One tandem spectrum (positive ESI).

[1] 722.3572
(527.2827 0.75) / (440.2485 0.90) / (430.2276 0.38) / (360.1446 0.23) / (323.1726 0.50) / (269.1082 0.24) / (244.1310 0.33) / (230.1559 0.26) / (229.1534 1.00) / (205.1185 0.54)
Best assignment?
Formula: undetermined. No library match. Observed at 252 s.

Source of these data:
Source given for the study: Homo sapiens
Acquired on: maXis
Preparation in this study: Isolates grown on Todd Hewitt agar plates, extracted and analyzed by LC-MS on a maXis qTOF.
Medium: Todd Hewitt agar
Material: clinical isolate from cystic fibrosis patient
Project: CF Strains Todd Hewitt Agar
